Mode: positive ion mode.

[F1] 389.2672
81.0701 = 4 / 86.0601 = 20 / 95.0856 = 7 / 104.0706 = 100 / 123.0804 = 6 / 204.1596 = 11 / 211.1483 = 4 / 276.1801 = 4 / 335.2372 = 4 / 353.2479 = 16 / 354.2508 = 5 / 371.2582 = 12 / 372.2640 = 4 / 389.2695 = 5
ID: Ion formula probably C24H37O4+. This scan alone may not settle the call. Much of the strong signal is not assigned to this ion. RT 3.1 min.

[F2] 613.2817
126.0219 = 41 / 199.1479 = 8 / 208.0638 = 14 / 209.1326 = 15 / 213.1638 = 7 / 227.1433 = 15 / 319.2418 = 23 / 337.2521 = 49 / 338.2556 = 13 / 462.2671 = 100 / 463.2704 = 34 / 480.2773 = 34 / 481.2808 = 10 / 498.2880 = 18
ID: [M+NH4]+ of C26H45NO10S2; a weak lead is 3-Sulfocholyltaurine, CC(CCC(=O)NCCS(=O)(=O)O)C1CCC2C3C(O)CC4CC(OS(=O)(=O)O)CCC4(C)C3CC(O)C12C or something close to it. (p = 0.52). RT 3.1 min.
Peaks:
- 126.0219 = C2H8NO3S+
- 199.1479 = C15H19+
- 208.0638 = C7H14NO4S+
- 213.1638 = C16H21+
- 227.1433 = C16H19O+
- 462.2671 = C22H40NO9+
- 480.2773 = C22H42NO10+
Candidates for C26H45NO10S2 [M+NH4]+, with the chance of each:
- 3-Sulfocholyltaurine, CC(CCC(=O)NCCS(=O)(=O)O)C1CCC2C3C(O)CC4CC(OS(=O)(=O)O)CCC4(C)C3CC(O)C12C (0.28)
- CC(CCC(=O)NCCS(=O)(=O)O)C1CCC2C3C(OS(=O)(=O)O)CC4CC(O)CCC4(C)C3CC(O)C12C (0.14)
- CC(CCC(=O)NCCS(=O)(=O)O)C1CCC2C3C(O)CC4CC(O)CCC4(C)C3CC(OS(=O)(=O)O)C12C (in silico) (0.03)
- none of these (0.55)

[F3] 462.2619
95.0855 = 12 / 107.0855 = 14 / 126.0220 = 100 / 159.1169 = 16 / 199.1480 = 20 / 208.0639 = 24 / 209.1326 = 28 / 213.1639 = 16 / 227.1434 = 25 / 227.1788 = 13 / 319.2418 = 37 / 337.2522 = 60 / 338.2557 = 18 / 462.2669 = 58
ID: Fragments with one fitting formula: 159.1169 C12H15+, 107.0855 C8H11+, 95.0855 C7H11+. RT 3.1 min.

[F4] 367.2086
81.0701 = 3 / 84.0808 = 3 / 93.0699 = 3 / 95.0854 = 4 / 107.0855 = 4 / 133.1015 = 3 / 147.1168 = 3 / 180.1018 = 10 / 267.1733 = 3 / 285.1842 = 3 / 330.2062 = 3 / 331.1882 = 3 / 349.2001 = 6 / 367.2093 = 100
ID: Losses from the precursor: 2 H2O to 331.1882. Fragments with one fitting formula: 147.1168 C11H15+, 107.0855 C8H11+, 95.0854 C7H11+, 93.0699 C7H9+, 84.0808 C5H10N+, 81.0701 C6H9+. RT 3.1 min.

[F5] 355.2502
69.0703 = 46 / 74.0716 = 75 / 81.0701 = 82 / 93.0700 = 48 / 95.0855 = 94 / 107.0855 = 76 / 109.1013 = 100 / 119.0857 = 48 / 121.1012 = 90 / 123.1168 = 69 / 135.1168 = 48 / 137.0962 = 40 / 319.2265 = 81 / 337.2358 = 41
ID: Fragments with one fitting formula: 135.1168 C10H15+, 123.1168 C9H15+, 119.0857 C9H11+, 109.1013 C8H13+, 107.0855 C8H11+, 95.0855 C7H11+, 93.0700 C7H9+, 81.0701 C6H9+, 69.0703 C5H9+. Formula candidates: C19H36N2O2P+ 0.69. If right, neutral C19H35N2O2P, [M+H]+. RT 3.1 min.

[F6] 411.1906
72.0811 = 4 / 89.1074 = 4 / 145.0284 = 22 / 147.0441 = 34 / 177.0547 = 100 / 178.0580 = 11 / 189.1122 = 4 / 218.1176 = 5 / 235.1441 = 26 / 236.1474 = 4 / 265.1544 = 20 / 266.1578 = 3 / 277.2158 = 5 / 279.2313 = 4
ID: [M+H]+ of C23H26N2O5, probably COc1cc(C=CC(=O)NCCCCNC(=O)C=Cc2ccc(O)cc2)ccc1O. (p = 0.71). RT 3.1 min.
Peaks:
- 72.0811 = C4H10N+
- 145.0284 = C9H5O2+
- 147.0441 = C9H7O2+ coumaroyl acylium
- 177.0547 = C10H9O3+ feruloyl acylium
- 189.1122 = C9H17O4+
- 218.1176 = C13H16NO2+ (piece *CCCCNC(=O)C=Cc1ccc(O)cc1)
- 235.1441 = C13H19N2O2+ (piece *NCCCCNC(=O)C=Cc1ccc(O)cc1)
- 265.1544 = C14H21N2O3+
Candidates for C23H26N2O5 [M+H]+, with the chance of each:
- COc1cc(C=CC(=O)NCCCCNC(=O)C=Cc2ccc(O)cc2)ccc1O (0.71)
- Coumaroyl feruloylputrescine, COc1cc(C=CC(=O)N(CCCCN)C(=O)C=Cc2ccc(O)cc2)ccc1O (0.04)
- none of these (0.25)

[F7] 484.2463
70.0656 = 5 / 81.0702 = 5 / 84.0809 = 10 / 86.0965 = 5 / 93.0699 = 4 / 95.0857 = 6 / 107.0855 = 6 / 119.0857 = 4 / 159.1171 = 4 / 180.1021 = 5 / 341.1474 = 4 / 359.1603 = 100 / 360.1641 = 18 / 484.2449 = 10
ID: Fragments with one fitting formula: 107.0855 C8H11+, 95.0857 C7H11+, 84.0809 C5H10N+. RT 3.2 min.

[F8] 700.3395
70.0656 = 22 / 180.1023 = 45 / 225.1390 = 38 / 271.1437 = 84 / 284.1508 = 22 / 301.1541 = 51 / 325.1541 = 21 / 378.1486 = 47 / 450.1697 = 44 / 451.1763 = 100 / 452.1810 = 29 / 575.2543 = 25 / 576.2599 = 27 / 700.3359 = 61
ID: Fragments with one fitting formula: 70.0656 C4H8N+. RT 3.2 min.

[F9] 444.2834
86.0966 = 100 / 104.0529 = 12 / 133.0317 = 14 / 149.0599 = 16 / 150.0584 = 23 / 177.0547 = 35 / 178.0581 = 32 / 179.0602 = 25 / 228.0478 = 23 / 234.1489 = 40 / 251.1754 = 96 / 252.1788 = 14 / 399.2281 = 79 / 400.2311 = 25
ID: Fragments with one fitting formula: 86.0966 C5H12N+. RT 3.2 min.

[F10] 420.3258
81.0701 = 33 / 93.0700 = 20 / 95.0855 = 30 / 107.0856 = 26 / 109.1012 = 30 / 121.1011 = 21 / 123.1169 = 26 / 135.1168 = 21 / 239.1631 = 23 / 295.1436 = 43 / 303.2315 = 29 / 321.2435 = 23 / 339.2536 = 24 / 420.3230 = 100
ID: Fragments with one fitting formula: 135.1168 C10H15+, 123.1169 C9H15+, 109.1012 C8H13+, 107.0856 C8H11+, 95.0855 C7H11+, 93.0700 C7H9+, 81.0701 C6H9+. RT 3.2 min.

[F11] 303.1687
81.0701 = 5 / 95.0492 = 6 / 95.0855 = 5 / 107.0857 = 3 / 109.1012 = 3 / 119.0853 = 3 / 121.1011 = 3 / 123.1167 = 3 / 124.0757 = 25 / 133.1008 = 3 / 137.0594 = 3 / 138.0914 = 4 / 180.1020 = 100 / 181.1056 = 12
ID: Ion formula probably C17H23N2O3+. (p = 0.53). RT 3.2 min.
Peaks:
- 81.0701 = C6H9+
- 95.0492 = C6H7O+
- 95.0855 = C7H11+
- 124.0757 = C7H10NO+
- 180.1020 = C10H14NO2+

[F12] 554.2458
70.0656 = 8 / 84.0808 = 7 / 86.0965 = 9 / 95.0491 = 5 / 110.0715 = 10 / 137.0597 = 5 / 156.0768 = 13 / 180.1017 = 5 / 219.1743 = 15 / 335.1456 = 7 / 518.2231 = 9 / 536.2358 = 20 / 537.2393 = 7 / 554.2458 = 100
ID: Losses from the precursor: H2O to 536.2358, 2 H2O to 518.2231. Fragments with one fitting formula: 86.0965 C5H12N+, 84.0808 C5H10N+, 70.0656 C4H8N+. Formula candidates: C27H37N3NaO8+ 0.21. RT 3.2 min.

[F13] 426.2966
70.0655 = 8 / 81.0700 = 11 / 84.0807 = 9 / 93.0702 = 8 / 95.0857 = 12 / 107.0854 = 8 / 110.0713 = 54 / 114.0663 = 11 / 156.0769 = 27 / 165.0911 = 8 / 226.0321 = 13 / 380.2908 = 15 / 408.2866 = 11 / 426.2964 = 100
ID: Losses from the precursor: H2O to 408.2866, CH2O2 to 380.2908. Formula candidates: C22H40N3O5+ 0.88. If right, neutral C22H39N3O5, [M+H]+. Under C22H40N3O5+: main product ions: 408.2866 C22H38N3O4+, 380.2908 C21H38N3O3+, 165.0911 C10H13O2+, 156.0769 C6H10N3O2+, 114.0663 C4H8N3O+, 110.0713 C5H8N3+, 107.0854 C8H11+, 95.0857 C7H11+, 93.0702 C7H9+, 84.0807 C5H10N+, 81.0700 C6H9+, 70.0655 C4H8N+. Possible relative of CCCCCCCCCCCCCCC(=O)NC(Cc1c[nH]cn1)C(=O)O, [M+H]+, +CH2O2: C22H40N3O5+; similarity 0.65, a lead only. RT 3.2 min.

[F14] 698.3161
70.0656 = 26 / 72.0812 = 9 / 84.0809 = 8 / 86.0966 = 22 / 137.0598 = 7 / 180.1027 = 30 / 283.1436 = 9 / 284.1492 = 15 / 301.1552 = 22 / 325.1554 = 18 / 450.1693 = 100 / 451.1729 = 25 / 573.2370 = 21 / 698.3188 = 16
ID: Fragments with one fitting formula: 86.0966 C5H12N+, 84.0809 C5H10N+, 72.0812 C4H10N+, 70.0656 C4H8N+. RT 3.2 min.

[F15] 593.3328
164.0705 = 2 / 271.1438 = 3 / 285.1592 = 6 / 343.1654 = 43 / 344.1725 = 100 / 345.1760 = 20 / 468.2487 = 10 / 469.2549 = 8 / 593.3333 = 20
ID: C33H45N4O6+; most likely C33H44N4O6 as [M+H]+. No structure assigned. (p = 0.74). RT 3.2 min.
Peaks:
- 285.1592 = C17H21N2O2+
- 343.1654 = C19H23N2O4+
- 344.1725 = C19H24N2O4+•
- 468.2487 = C26H34N3O5+
- 593.3333 = C33H45N4O6+ precursor
Candidates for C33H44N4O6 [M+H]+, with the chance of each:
- CCC1=C(C)C(Cc2[nH]c(C=C3N=C(CC4NC(=O)C(C)C4CC)C(C)=C3CCC(=O)O)c(CCC(=O)O)c2C)NC1=O (in silico) (0.16)
- none of these (0.84)

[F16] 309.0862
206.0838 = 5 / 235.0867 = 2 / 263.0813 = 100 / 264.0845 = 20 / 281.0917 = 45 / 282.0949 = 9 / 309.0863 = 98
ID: [M+H]+ of C17H12N2O4, probably Flazin, O=C(O)c1cc2c([nH]c3ccccc32)c(-c2ccc(CO)o2)n1. (p = 0.75). RT 3.2 min.
Peaks:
- 263.0813 = C16H11N2O2+ (CH2O2 lost)
- 281.0917 = C16H13N2O3+ (CO lost)
- 309.0863 = C17H13N2O4+ precursor
Candidates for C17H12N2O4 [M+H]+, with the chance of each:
- Flazin, O=C(O)c1cc2c([nH]c3ccccc32)c(-c2ccc(CO)o2)n1 (0.75)
- none of these (0.25)

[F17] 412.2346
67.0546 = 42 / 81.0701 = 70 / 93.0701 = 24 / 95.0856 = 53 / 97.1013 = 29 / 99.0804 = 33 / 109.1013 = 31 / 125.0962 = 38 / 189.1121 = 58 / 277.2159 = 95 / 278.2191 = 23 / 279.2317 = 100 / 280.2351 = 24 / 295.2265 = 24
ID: C18H38NO7S+; most likely C18H34O7S as [M+NH4]+. No structure assigned. (p = 0.85). RT 3.2 min.
Peaks:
- 67.0546 = C5H7+
- 81.0701 = C6H9+
- 93.0701 = C7H9+
- 95.0856 = C7H11+
- 97.1013 = C7H13+
- 99.0804 = C6H11O+
- 109.1013 = C8H13+
- 125.0962 = C8H13O+
- 189.1121 = C9H17O4+

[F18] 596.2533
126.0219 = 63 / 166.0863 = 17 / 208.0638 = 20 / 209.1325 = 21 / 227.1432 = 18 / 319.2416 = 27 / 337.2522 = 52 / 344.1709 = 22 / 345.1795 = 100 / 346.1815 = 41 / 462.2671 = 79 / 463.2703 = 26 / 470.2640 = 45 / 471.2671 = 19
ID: [M+H]+ of C26H45NO10S2; a weak lead is 3-Sulfocholyltaurine, CC(CCC(=O)NCCS(=O)(=O)O)C1CCC2C3C(O)CC4CC(OS(=O)(=O)O)CCC4(C)C3CC(O)C12C or something close to it. (p = 0.52). RT 3.3 min.
Peaks:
- 126.0219 = C2H8NO3S+
- 166.0863 = C9H12NO2+
- 208.0638 = C7H14NO4S+
- 209.1325 = C16H17+
- 227.1432 = C16H19O+
- 319.2416 = C24H31+
- 337.2522 = C24H33O+
- 462.2671 = C22H40NO9+
Candidates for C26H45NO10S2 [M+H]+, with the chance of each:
- 3-Sulfocholyltaurine, CC(CCC(=O)NCCS(=O)(=O)O)C1CCC2C3C(O)CC4CC(OS(=O)(=O)O)CCC4(C)C3CC(O)C12C (0.14)
- CC(CCC(=O)NCCS(=O)(=O)O)C1CCC2C3C(OS(=O)(=O)O)CC4CC(O)CCC4(C)C3CC(O)C12C (0.06)
- CC(CCC(=O)NCCS(=O)(=O)O)C1CCC2C3C(OS(=O)(=O)O)C(O)C4CC(O)CCC4(C)C3CCC12C (0.03)
- none of these (0.77)

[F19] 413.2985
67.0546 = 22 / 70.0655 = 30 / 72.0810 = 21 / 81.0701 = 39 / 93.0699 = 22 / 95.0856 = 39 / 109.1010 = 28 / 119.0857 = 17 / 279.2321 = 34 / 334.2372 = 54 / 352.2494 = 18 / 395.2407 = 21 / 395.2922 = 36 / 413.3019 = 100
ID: Fragments with one fitting formula: 119.0857 C9H11+, 109.1010 C8H13+, 95.0856 C7H11+, 93.0699 C7H9+, 81.0701 C6H9+, 72.0810 C4H10N+, 70.0655 C4H8N+, 67.0546 C5H7+. Formula candidates: C22H41N2O5+ 0.14. RT 3.3 min.

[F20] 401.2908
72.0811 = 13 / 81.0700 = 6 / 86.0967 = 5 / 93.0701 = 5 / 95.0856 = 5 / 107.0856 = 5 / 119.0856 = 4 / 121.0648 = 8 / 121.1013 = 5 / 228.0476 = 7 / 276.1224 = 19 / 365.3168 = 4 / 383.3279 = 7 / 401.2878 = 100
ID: Fragments with one fitting formula: 119.0856 C9H11+, 107.0856 C8H11+, 95.0856 C7H11+, 93.0701 C7H9+, 86.0967 C5H12N+, 81.0700 C6H9+, 72.0811 C4H10N+. RT 3.3 min.

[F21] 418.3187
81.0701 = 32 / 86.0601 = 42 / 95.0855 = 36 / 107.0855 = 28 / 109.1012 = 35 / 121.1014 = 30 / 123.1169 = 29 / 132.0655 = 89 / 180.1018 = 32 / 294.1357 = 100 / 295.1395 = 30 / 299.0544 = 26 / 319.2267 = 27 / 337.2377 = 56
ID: Fragments with one fitting formula: 132.0655 C5H10NO3+, 123.1169 C9H15+, 109.1012 C8H13+, 107.0855 C8H11+, 95.0855 C7H11+, 86.0601 C4H8NO+, 81.0701 C6H9+. RT 3.3 min.

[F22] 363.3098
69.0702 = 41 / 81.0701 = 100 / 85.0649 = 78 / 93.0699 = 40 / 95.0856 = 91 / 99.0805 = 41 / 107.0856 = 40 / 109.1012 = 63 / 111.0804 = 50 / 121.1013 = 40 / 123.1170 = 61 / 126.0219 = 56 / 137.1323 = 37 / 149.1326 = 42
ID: Fragments with one fitting formula: 149.1326 C11H17+, 137.1323 C10H17+, 123.1170 C9H15+, 109.1012 C8H13+, 107.0856 C8H11+, 95.0856 C7H11+, 93.0699 C7H9+, 81.0701 C6H9+, 69.0702 C5H9+. RT 3.3 min.

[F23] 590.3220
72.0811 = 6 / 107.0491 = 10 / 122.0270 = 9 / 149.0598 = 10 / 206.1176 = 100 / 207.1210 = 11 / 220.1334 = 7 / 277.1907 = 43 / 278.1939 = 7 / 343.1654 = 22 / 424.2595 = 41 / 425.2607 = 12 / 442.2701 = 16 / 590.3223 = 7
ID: A weak lead: LPC 22:6, C30H50NO7P, [M+Na]+. The call may need more than this one scan. (p = 0.51). RT 3.3 min.
Peaks:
- 72.0811 = C4H10N+
- 107.0491 = C7H7O+
- 149.0598 = C9H9O2+
- 206.1176 = C12H16NO2+
- 220.1334 = C13H18NO2+
- 590.3223 = C30H50NNaO7P+ precursor

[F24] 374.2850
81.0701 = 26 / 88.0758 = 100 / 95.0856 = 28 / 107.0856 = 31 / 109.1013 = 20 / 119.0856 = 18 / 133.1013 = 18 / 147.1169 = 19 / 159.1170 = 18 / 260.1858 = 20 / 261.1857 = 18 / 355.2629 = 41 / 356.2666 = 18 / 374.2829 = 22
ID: Fragments with one fitting formula: 159.1170 C12H15+, 147.1169 C11H15+, 119.0856 C9H11+, 109.1013 C8H13+, 107.0856 C8H11+, 95.0856 C7H11+, 88.0758 C4H10NO+, 81.0701 C6H9+. RT 3.3 min.

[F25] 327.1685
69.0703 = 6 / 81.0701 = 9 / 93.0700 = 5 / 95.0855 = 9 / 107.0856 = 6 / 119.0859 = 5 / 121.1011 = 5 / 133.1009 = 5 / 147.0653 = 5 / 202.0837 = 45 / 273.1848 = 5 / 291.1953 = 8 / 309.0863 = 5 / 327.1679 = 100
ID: Fragments with one fitting formula: 119.0859 C9H11+, 107.0856 C8H11+, 95.0855 C7H11+, 93.0700 C7H9+, 81.0701 C6H9+, 69.0703 C5H9+. RT 3.4 min.

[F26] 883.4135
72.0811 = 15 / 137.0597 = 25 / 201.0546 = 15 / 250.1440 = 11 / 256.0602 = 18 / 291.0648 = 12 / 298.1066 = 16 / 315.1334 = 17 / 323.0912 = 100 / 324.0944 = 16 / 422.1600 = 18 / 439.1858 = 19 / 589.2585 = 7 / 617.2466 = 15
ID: Fragments with one fitting formula: 72.0811 C4H10N+. RT 3.4 min.

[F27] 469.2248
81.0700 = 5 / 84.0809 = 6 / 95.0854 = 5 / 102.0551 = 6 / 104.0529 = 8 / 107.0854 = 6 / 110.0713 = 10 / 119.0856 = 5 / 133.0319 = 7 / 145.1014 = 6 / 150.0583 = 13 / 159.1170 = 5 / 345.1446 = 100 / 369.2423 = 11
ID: Ion formula probably C24H37O7S+. Another ion of the same compound would help confirm this. Much of the strong signal is not assigned to this ion. RT 3.4 min.

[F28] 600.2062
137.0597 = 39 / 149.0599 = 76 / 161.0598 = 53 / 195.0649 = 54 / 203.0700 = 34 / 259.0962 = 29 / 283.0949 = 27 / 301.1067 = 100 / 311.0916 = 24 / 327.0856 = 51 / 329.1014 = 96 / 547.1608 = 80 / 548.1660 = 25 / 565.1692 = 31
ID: Ion formula probably C30H34NO12+. (p = 0.88). RT 3.4 min.
Peaks:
- 137.0597 = C8H9O2+
- 149.0599 = C9H9O2+
- 161.0598 = C10H9O2+
- 195.0649 = C10H11O4+
- 203.0700 = C12H11O3+
- 259.0962 = C15H15O4+
- 283.0949 = C17H15O4+
- 301.1067 = C17H17O5+
- 311.0916 = C18H15O5+
- 327.0856 = C18H15O6+
- 329.1014 = C18H17O6+
- 547.1608 = C30H27O10+ (2 H2O + NH3 lost)
- 565.1692 = C30H29O11+ (H2O + NH3 lost)

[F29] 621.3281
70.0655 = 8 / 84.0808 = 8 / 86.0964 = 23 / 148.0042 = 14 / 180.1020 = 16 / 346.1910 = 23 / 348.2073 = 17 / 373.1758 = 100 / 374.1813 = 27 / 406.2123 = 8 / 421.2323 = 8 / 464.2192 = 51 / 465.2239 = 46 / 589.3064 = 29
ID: Ion formula probably C34H45N4O7+. (p = 0.74). RT 3.4 min.
Peaks:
- 70.0655 = C4H8N+
- 84.0808 = C5H10N+
- 86.0964 = C5H12N+
- 180.1020 = C10H14NO2+
- 346.1910 = C22H24N3O+
- 348.2073 = C22H26N3O+
- 373.1758 = C20H25N2O5+
- 406.2123 = C24H28N3O3+
- 421.2323 = C22H33N2O6+
- 465.2239 = C26H31N3O5+•

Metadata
Organism: Mus musculus
Instrument: Q Exactive
Preparation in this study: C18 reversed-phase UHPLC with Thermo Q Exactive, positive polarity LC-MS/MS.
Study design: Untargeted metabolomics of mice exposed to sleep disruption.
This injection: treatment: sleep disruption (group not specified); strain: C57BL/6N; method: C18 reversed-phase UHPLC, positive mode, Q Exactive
Dataset: ONR MouseStudy
